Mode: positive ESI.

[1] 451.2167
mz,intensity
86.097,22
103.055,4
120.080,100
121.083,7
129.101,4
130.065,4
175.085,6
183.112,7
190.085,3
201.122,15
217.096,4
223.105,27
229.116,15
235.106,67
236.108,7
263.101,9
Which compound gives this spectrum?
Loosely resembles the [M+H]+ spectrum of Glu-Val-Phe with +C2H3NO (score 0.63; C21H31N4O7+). Small ions: 120.080 C8H10N+, 86.097 C5H12N+. Commonly read as 120.080 (phenylalanine immonium), 86.097 (leucine or isoleucine immonium), though other structures fit. RT = 208 s

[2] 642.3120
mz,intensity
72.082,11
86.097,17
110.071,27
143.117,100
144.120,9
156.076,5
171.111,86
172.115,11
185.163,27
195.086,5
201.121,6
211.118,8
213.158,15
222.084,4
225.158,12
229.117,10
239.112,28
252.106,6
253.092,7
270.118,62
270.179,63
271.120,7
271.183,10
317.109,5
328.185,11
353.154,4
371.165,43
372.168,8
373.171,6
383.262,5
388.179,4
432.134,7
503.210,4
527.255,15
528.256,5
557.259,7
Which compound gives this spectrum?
Tentative composition C30H45N5NaO9+. Another ion of the same compound would help confirm this. Estimated probability 0.64. RT = 208 s.
Peak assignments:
86.097 C5H12N+
110.071 C5H8N3+
156.076 C6H10N3O2+
201.121 C7H18N2NaO3+
213.158 C9H22N2NaO2+
252.106 C8H15N5NaO3+
270.179 C11H25N3NaO3+
328.185 C13H27N3NaO5+
383.262 C17H36N4NaO4+
388.179 C13H27N5NaO7+
503.210 C22H32N4NaO8+ loss of C8H13NO
527.255 C21H38N5NaO9+•

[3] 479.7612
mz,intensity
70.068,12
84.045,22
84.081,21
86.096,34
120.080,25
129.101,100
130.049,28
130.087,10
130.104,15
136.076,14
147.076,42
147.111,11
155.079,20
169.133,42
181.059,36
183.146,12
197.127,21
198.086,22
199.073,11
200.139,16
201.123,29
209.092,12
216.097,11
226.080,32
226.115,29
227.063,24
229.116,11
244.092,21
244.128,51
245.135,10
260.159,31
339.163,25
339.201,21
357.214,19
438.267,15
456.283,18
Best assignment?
Small ions: 147.076 C5H11N2O3+, 136.076 C8H10NO+, 130.049 C5H8NO3+, 120.080 C8H10N+, 86.096 C5H12N+, 84.081 C5H10N+, 84.045 C4H6NO+. Commonly read as 120.080 (phenylalanine immonium), 86.096 (leucine or isoleucine immonium), 84.081 (lysine or pipecolate immonium), though other structures fit. RT = 209 s

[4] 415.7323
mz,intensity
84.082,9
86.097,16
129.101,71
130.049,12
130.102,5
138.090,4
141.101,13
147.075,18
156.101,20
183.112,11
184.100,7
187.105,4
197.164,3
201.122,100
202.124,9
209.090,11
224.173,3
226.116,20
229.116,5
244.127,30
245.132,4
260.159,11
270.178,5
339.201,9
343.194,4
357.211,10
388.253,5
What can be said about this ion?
Small ions: 130.049 C5H8NO3+, 86.097 C5H12N+. Commonly read as 86.097 (leucine or isoleucine immonium), though other structures fit. RT = 209 s

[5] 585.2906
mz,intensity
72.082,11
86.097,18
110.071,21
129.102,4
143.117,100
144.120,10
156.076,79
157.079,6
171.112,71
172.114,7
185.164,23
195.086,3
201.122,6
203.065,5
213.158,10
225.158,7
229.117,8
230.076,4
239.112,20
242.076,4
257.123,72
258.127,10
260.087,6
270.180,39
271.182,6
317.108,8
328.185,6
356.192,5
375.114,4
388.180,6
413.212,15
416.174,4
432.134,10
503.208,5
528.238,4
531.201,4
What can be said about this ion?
Small ions: 110.071 C5H8N3+, 86.097 C5H12N+. Commonly read as 110.071 (histidine immonium), 86.097 (leucine or isoleucine immonium), though other structures fit. RT = 210 s

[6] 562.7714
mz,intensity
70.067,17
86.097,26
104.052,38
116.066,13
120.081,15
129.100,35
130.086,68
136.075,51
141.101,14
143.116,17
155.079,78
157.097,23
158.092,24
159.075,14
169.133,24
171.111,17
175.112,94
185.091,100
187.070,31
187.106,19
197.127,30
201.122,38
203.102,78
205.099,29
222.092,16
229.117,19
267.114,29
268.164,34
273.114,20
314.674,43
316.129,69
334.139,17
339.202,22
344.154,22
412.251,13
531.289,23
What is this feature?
Small ions: 120.081 C8H10N+, 86.097 C5H12N+. Commonly read as 120.081 (phenylalanine immonium), 86.097 (leucine or isoleucine immonium), though other structures fit. RT = 211 s

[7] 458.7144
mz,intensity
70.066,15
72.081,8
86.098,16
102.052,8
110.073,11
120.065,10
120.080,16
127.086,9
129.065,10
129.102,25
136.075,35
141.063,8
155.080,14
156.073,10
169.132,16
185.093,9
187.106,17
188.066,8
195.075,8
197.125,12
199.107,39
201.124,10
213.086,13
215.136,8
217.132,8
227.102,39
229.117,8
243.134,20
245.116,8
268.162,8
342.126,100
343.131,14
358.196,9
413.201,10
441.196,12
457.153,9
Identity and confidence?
Small ions: 129.065 C5H9N2O2+, 120.080 C8H10N+, 120.065 C4H10NO3+, 72.081 C4H10N+. Commonly read as 120.080 (phenylalanine immonium), though other structures fit. RT = 211 s

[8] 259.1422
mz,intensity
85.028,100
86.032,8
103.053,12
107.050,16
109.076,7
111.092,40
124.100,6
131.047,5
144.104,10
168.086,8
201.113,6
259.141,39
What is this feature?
Likely formula C15H18N2O2 ([M+H]+, ion C15H19N2O2+). A better scan would help confirm this. Estimated probability 0.74. RT = 212 s.
Peak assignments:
85.028 C4H5O2+ loss of C11H14N2
109.076 C6H9N2+ loss of C9H10O2
111.092 C6H11N2+ loss of C9H8O2
259.141 C15H19N2O2+ (precursor)
Structure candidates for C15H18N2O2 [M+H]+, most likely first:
3-phenyl-2-(2,4,5-trimethylimidazol-1-yl)propanoic acid, Cc1nc(C)n(C(Cc2ccccc2)C(=O)O)c1C (35%)
something else (65%)

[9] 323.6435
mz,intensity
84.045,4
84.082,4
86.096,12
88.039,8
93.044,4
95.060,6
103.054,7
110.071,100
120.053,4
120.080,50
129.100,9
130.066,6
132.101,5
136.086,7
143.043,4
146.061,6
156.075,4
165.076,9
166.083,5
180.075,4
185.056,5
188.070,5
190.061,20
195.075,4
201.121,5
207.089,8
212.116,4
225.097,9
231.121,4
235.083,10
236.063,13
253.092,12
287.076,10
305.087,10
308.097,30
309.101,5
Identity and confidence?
Small ions: 120.080 C8H10N+, 110.071 C5H8N3+, 103.054 C8H7+, 95.060 C5H7N2+, 88.039 C3H6NO2+, 86.096 C5H12N+. Commonly read as 120.080 (phenylalanine immonium), 110.071 (histidine immonium), though other structures fit. RT = 214 s

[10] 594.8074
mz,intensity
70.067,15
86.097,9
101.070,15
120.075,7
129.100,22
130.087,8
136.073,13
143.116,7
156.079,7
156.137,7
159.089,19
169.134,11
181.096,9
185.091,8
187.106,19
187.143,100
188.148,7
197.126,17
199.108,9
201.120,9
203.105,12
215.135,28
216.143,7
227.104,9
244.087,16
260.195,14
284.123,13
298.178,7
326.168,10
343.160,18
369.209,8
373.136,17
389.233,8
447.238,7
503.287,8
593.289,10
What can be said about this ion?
Small ions: 101.070 C4H9N2O+, 86.097 C5H12N+. RT = 214 s

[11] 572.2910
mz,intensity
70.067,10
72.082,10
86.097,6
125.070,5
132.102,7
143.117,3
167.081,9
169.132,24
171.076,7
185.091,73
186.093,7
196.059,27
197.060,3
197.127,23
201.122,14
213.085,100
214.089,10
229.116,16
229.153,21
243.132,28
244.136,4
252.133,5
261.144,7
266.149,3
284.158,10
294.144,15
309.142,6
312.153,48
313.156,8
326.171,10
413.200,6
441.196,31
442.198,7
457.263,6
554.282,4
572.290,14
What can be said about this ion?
Small ions: 171.076 C7H11N2O3+, 132.102 C6H14NO2+, 86.097 C5H12N+. RT = 215 s

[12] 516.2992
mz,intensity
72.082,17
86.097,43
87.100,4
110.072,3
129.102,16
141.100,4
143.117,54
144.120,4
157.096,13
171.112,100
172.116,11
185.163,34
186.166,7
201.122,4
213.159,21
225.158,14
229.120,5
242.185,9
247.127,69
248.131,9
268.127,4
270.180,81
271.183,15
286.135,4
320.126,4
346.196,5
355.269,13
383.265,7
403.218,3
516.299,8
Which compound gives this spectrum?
Likely formula C23H41N5O8 ([M+H]+, ion C23H42N5O8+). A better scan would help confirm this. Estimated probability 0.77. RT = 215 s.
Peak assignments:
72.082 C4H10N+
86.097 C5H12N+
143.117 C7H15N2O+
157.096 C7H13N2O2+
225.158 C10H19N5O+•
242.185 C12H24N3O2+
346.196 C15H28N3O6+ loss of C8H14N2O2
355.269 C18H35N4O3+ loss of C5H7NO5
516.299 C23H42N5O8+ (precursor)

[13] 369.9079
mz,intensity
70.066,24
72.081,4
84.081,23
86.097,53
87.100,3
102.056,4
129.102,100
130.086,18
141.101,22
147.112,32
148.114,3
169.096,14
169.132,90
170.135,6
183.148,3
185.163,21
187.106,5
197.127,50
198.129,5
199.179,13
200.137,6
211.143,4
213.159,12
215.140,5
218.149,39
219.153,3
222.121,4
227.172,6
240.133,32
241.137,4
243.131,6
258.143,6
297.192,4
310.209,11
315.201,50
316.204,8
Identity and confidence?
Small ions: 86.097 C5H12N+, 84.081 C5H10N+. Commonly read as 86.097 (leucine or isoleucine immonium), 84.081 (lysine or pipecolate immonium), though other structures fit. RT = 217 s

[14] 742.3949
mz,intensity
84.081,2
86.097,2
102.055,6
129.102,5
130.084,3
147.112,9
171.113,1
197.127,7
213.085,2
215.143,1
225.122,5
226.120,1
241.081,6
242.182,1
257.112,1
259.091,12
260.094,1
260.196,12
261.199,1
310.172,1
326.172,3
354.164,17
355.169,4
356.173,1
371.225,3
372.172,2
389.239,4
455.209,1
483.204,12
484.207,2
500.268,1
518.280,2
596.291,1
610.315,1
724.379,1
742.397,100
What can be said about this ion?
Small ions: 147.112 C6H15N2O2+, 102.055 C4H8NO2+, 86.097 C5H12N+, 84.081 C5H10N+. RT = 217 s

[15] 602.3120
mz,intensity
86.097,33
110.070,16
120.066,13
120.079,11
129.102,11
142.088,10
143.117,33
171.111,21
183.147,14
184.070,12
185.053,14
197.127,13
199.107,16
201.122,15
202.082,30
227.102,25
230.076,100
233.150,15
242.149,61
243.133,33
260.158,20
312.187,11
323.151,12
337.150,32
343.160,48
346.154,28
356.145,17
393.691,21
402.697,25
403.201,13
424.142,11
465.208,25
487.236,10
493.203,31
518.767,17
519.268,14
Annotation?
Likely formula C25H43N7O10 ([M+H]+, ion C25H44N7O10+). A better scan would help confirm this. Estimated probability 0.85. RT = 219 s.
Peak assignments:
86.097 C5H12N+
120.066 C4H10NO3+
197.127 C8H15N5O+•
199.107 C9H15N2O3+
202.082 C7H12N3O4+
227.102 C10H15N2O4+
242.149 C11H20N3O3+
243.133 C11H19N2O4+
312.187 C10H26N5O6+
346.154 C18H22N2O5+•
356.145 C15H22N3O7+
424.142 C12H22N7O10+ loss of C13H22
487.236 C19H33N7O8+•
493.203 C23H31N3O9+•
519.268 C22H39N4O10+ loss of C3H5N3

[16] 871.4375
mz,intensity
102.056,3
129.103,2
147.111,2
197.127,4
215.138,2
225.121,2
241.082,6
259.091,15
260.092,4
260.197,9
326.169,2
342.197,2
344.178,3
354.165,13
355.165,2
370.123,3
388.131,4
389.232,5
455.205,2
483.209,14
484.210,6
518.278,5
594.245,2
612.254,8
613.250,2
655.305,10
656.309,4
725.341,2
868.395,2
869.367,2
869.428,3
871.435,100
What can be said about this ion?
Small ions: 102.056 C4H8NO2+. RT = 219 s

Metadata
Source given for the study: food metagenome
Acquired on: maXis
Extract: ethanol-water (19:1)
Method: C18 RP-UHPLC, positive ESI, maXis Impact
Strain: conventional ground beef
Material: ground meat
Data set: Sytem wide MS class 2018 Food group 1 meat
Tags: meat, food, GFOP
Accession: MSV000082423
